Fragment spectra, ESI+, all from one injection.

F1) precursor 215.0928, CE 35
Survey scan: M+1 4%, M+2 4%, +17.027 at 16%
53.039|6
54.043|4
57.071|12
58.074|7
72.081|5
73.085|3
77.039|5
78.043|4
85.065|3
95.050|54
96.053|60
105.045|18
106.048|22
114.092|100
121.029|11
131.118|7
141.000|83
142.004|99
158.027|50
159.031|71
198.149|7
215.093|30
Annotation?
Mass differences fit C4H8 to 159.031. Small ions: 105.045 C6H5N2+, 95.050 C6H7O+, 72.081 C4H10N+. No confident formula. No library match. Retention 130 s.

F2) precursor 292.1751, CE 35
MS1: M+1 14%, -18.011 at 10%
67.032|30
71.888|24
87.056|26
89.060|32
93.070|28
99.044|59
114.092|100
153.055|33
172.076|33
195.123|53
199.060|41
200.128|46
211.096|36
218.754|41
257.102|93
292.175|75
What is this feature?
Ion formula probably C13H26NO6+. The call may need more than this one scan. Retention 142 s.
Annotated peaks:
- 89.060 C4H9O2+
- 93.070 C7H9+
- 99.044 C5H7O2+
- 153.055 C8H9O3+
- 195.123 C8H19O5+
- 200.128 C10H18NO3+
- 292.175 C13H26NO6+ precursor

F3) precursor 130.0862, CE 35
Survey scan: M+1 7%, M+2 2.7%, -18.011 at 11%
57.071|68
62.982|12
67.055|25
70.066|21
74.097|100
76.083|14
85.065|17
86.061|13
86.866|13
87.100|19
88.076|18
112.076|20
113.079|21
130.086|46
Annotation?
Ion C6H12NO2+, likely [M+H]+ of C6H11NO2; structure open. Retention 137 s.
Annotated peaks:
- 57.071 C4H9+
- 67.055 C5H7+
- 70.066 C4H8N+
- 74.097 C4H12N+
- 85.065 C5H9O+
- 86.061 C4H8NO+
- 88.076 C4H10NO+
- 112.076 C6H10NO+
- 130.086 C6H12NO2+ precursor
Chance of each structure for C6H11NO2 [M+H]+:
- 2-iminohexanoic acid, CCCCC(=N)C(=O)O (0.07)
- 2-imino-3-methylpentanoic acid, CCC(C)C(=N)C(=O)O (0.07)
- N-(2-methylpropyl)-2-oxoacetamide, CC(C)CNC(=O)C=O (0.06)
- something else (0.80)

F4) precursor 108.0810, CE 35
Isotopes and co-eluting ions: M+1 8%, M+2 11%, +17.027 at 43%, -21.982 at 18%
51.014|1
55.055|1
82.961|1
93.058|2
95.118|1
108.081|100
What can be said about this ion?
Ion formula probably C7H10N+. Retention 135 s.
Annotated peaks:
- 55.055 C4H7+
- 93.058 C6H7N+•
- 108.081 C7H10N+ precursor
Chance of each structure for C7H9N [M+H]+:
- N-Methylaniline, CNc1ccccc1 (0.41)
- something else (0.59)

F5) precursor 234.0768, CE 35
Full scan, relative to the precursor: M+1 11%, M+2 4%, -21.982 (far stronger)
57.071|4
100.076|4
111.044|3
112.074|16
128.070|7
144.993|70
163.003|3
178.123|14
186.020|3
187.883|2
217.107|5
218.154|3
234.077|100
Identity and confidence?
Tentatively C[N+](C)(CCO)CCCS(=O)(=O)[O-] (C7H17NO4S, [M+Na]+). Class: Organic sulfonic acids and derivatives. Retention 129 s.
Annotated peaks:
- 57.071 C4H9+
- 100.076 C5H10NO+
- 111.044 C6H7O2+
- 112.074 C4H11NNaO+
- 128.070 C6H10NO2+
- 144.993 C3H6NaO3S+
- 163.003 C3H8NaO4S+
- 234.077 C7H17NNaO4S+ precursor
Chance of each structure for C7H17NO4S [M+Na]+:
- C[N+](C)(CCO)CCCS(=O)(=O)[O-] (0.53)
- something else (0.47)

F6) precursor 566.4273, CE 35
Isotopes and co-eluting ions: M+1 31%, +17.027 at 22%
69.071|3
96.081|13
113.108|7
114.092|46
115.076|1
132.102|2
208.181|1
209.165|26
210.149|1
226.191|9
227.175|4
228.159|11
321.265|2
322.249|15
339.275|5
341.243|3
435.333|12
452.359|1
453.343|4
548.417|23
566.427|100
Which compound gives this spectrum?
Tentatively O=C1CCCCCNC(=O)CCCCCNC(=O)CCCCCNC(=O)CCCCCNC(=O)CCCCCN1 (C30H55N5O5, [M+H]+). Retention 133 s.
Annotated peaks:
- 69.071 C5H9+
- 96.081 C6H10N+
- 113.108 C6H13N2+
- 114.092 C6H12NO+
- 209.165 C12H21N2O+
- 226.191 C12H24N3O+
- 227.175 C12H23N2O2+
- 228.159 C12H22NO3+
- 435.333 C24H43N4O3+
- 548.417 C30H54N5O4+
- 566.427 C30H56N5O5+ precursor
Chance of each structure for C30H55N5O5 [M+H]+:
- O=C1CCCCCNC(=O)CCCCCNC(=O)CCCCCNC(=O)CCCCCNC(=O)CCCCCN1 (0.58)
- something else (0.42)

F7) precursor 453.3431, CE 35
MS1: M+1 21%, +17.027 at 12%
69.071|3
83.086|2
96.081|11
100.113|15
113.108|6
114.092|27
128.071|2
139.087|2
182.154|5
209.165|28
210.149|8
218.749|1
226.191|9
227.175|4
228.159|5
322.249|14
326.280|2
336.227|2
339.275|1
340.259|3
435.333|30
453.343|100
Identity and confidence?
The ion is C24H45N4O4+. Class: Lactams. Retention 127 s.
Annotated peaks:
- 69.071 C5H9+
- 83.086 C6H11+
- 96.081 C6H10N+
- 100.113 C6H14N+
- 113.108 C6H13N2+
- 114.092 C6H12NO+
- 128.071 C6H10NO2+
- 139.087 C7H11N2O+
- 182.154 C11H20NO+
- 209.165 C12H21N2O+
- 210.149 C12H20NO2+
- 226.191 C12H24N3O+
- 227.175 C12H23N2O2+
- 228.159 C12H22NO3+
- 326.280 C18H36N3O2+
- 453.343 C24H45N4O4+ precursor

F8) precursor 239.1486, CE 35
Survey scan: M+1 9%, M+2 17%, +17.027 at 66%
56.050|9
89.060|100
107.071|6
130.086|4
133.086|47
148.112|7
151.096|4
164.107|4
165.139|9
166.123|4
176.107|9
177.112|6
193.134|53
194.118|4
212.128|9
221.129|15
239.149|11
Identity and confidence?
Small ions: 165.139 C10H17N2+, 133.086 C6H13O3+, 107.071 C4H11O3+, 89.060 C4H9O2+. Commonly read as 133.086 (polyethylene glycol unit), 89.060 (polyethylene glycol unit), though other structures fit. No confident formula. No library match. Retention 118 s.

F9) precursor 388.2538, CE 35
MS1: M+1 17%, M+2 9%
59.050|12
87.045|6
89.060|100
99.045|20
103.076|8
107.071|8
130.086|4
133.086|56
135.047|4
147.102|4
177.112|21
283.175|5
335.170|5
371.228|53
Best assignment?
Likely Octaethylene glycol, OCCOCCOCCOCCOCCOCCOCCOCCO (C16H34O9, [M+NH4]+). Class: Organooxygen compounds. Retention 114 s.
Annotated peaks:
- 59.050 C3H7O+
- 87.045 C4H7O2+
- 89.060 C4H9O2+ (piece *CCOCCO)
- 99.045 C5H7O2+
- 103.076 C5H11O2+
- 107.071 C4H11O3+ (piece *OCCOCCO)
- 133.086 C6H13O3+ (piece *CCOCCOCCO)
- 147.102 C7H15O3+
- 177.112 C8H17O4+ (piece *CCOCCOCCOCCO)
- 283.175 C12H27O7+ (piece *OCCOCCOCCOCCOCCOCCO)
- 371.228 C16H35O9+
Chance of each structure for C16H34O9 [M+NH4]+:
- Octaethylene glycol, OCCOCCOCCOCCOCCOCCOCCOCCO (0.89)
- something else (0.11)

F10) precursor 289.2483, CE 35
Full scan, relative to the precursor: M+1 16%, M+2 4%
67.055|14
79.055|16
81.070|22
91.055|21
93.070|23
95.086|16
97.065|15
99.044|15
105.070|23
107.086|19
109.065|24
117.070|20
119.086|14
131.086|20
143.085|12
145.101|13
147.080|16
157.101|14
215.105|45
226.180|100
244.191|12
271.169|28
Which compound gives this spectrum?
Ion formula probably C15H33N2O3+. The call may need more than this one scan. Retention 114 s.
Annotated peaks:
- 67.055 C5H7+
- 79.055 C6H7+
- 81.070 C6H9+
- 91.055 C7H7+
- 93.070 C7H9+
- 95.086 C7H11+
- 97.065 C6H9O+
- 99.044 C5H7O2+
- 105.070 C8H9+
- 107.086 C8H11+
- 109.065 C7H9O+
- 117.070 C9H9+
- 119.086 C9H11+
- 131.086 C10H11+
- 143.085 C11H11+
- 145.101 C11H13+
- 147.080 C10H11O+
- 157.101 C12H13+
- 226.180 C13H24NO2+
- 244.191 C13H26NO3+

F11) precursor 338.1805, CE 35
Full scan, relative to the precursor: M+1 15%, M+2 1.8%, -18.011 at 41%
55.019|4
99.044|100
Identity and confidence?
Tentatively C=CC(=O)OCCOCCOCCOCCOCCC(=O)O (C14H24O8, [M+NH4]+). Class: Carboxylic acids and derivatives. Retention 110 s.
Annotated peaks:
- 55.019 C3H3O+
- 99.044 C5H7O2+
Chance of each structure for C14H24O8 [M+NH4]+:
- C=CC(=O)OCCOCCOCCOCCOCCC(=O)O (0.67)
- C=C1C(=O)OCCOCCOCCOCCOCCOC1O (in silico) (0.03)
- something else (0.30)

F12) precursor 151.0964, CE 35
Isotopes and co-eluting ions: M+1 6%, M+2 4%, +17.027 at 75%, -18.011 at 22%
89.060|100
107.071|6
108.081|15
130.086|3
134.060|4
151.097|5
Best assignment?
Likely Triethylene glycol, OCCOCCOCCO (C6H14O4, [M+H]+). Retention 141 s.
Annotated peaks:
- 89.060 C4H9O2+ (piece *CCOCCO)
- 107.071 C4H11O3+
- 151.097 C6H15O4+ precursor
Chance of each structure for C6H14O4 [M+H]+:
- Triethylene glycol, OCCOCCOCCO (0.77)
- something else (0.23)

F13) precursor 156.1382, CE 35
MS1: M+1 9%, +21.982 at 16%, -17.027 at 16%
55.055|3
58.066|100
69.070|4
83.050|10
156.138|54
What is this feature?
Likely Triacetonamine, CC1(C)CC(=O)CC(C)(C)N1 (C9H17NO, [M+H]+). Class: Piperidines. Retention 117 s.
Annotated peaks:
- 58.066 C3H8N+
- 83.050 C5H7O+
- 156.138 C9H18NO+ precursor
Chance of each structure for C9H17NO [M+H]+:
- Triacetonamine, CC1(C)CC(=O)CC(C)(C)N1 (0.83)
- something else (0.17)

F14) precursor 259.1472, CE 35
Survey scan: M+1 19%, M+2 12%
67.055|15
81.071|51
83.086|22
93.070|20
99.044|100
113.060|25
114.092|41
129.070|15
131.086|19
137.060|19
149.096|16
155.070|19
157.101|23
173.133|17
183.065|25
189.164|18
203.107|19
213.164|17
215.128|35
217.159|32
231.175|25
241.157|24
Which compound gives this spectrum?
Formula candidates: C12H23N2O2S+ (54% of fragment height). Assuming C12H23N2O2S+: fragments: 157.101 C12H13+, 149.096 C10H13O+, 137.060 C8H9O2+, 131.086 C10H11+, 129.070 C10H9+, 114.092 C6H12NO+, 113.060 C6H9O2+, 99.044 C5H7O2+, 93.070 C7H9+, 83.086 C6H11+, 81.071 C6H9+, 67.055 C5H7+. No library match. Retention 122 s.

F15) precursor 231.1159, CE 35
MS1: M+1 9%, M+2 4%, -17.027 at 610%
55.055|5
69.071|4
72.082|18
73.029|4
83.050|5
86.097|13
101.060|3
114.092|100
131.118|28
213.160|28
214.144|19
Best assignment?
Ion C10H19N2O2S+, likely [M+NH4]+ of C10H15NO2S; structure open. Retention 144 s.
Annotated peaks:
- 55.055 C4H7+
- 72.082 C4H10N+
- 83.050 C5H7O+
- 86.097 C5H12N+
- 114.092 C6H12NO+
- 131.118 C6H15N2O+

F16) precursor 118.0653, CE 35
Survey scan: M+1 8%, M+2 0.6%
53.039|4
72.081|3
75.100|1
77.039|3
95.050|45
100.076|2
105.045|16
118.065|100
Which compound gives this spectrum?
Ion formula probably C8H8N+. Retention 142 s.

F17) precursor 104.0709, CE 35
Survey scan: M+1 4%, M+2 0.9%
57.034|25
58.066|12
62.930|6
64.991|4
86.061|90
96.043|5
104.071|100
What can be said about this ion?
Likely 3-aminoisobutanoic acid, CC(CN)C(=O)O (C4H9NO2, [M+H]+). Retention 119 s.
Annotated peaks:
- 57.034 C3H5O+
- 58.066 C3H8N+
- 86.061 C4H8NO+
- 104.071 C4H10NO2+ precursor
Chance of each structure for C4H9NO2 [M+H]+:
- 3-aminoisobutanoic acid, CC(CN)C(=O)O (0.80)
- something else (0.20)

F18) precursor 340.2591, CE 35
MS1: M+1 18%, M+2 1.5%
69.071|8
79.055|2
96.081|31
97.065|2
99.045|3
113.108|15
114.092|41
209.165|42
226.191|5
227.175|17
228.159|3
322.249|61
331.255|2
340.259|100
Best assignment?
The ion is C18H34N3O3+. Retention 138 s.
Annotated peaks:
- 69.071 C5H9+
- 96.081 C6H10N+
- 99.045 C5H7O2+
- 113.108 C6H13N2+
- 114.092 C6H12NO+
- 209.165 C12H21N2O+
- 226.191 C12H24N3O+
- 227.175 C12H23N2O2+
- 228.159 C12H22NO3+
- 340.259 C18H34N3O3+ precursor

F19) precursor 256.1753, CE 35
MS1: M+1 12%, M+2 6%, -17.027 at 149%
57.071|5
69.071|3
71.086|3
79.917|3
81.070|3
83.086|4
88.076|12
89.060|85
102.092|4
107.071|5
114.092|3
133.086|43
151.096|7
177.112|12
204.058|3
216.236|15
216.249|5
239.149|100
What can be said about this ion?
Likely pentaethylene glycol, OCCOCCOCCOCCOCCO (C10H22O6, [M+NH4]+). Class: Organooxygen compounds. Retention 128 s.
Annotated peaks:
- 57.071 C4H9+
- 89.060 C4H9O2+ (piece *CCOCCO)
- 107.071 C4H11O3+ (piece *OCCOCCO)
- 133.086 C6H13O3+ (piece *CCOCCOCCO)
- 151.096 C6H15O4+ (piece *OCCOCCOCCO)
- 177.112 C8H17O4+ (piece *CCOCCOCCOCCO)
- 239.149 C10H23O6+
Chance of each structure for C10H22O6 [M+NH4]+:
- pentaethylene glycol, OCCOCCOCCOCCOCCO (0.88)
- something else (0.12)

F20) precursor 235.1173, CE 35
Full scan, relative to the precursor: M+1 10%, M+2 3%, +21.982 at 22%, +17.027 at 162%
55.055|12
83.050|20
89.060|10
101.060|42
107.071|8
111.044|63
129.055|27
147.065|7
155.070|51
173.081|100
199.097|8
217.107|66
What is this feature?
Tentatively 6-[2-(2-hydroxyethoxy)ethoxy]-6-oxohexanoic acid, O=C(O)CCCCC(=O)OCCOCCO (C10H18O6, [M+H]+). Class: Hydroxy acids and derivatives. Retention 144 s.
Annotated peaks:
- 55.055 C4H7+
- 83.050 C5H7O+
- 89.060 C4H9O2+
- 101.060 C5H9O2+
- 107.071 C4H11O3+
- 111.044 C6H7O2+
- 129.055 C6H9O3+
- 147.065 C6H11O4+
- 155.070 C8H11O3+
- 173.081 C8H13O4+
- 199.097 C10H15O4+
- 217.107 C10H17O5+
Chance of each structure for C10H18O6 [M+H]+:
- 6-[2-(2-hydroxyethoxy)ethoxy]-6-oxohexanoic acid, O=C(O)CCCCC(=O)OCCOCCO (0.53)
- bis(2-hydroxyethyl) hexanedioate, O=C(CCCCC(=O)OCCO)OCCO (0.18)
- something else (0.29)

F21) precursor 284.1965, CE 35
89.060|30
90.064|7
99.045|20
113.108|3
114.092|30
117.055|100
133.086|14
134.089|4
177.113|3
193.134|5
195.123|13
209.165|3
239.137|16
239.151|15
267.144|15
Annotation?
Ion formula probably C14H26N3O3+. This scan alone may not settle the call. The spectrum may be mixed. Retention 129 s.
Annotated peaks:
- 99.045 C5H7O2+
- 114.092 C6H12NO+
- 117.055 C5H9O3+
- 193.134 C11H17N2O+

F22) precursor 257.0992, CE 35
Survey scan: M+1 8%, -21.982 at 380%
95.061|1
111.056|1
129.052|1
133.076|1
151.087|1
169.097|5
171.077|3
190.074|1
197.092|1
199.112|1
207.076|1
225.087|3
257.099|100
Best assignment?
Ion formula probably C10H18NaO6+. Retention 145 s.

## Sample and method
Acquired on: Q Exactive
Preparation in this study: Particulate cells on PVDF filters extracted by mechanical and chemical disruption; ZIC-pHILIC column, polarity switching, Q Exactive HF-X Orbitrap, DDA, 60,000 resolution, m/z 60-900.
Run details: method: HILIC positive mode DDA; run type: pooled QC; material: Marine particulate matter; chromatography: HILIC; SeQuant ZIC- pHILIC (150 x 2.1mm,5um)
Title: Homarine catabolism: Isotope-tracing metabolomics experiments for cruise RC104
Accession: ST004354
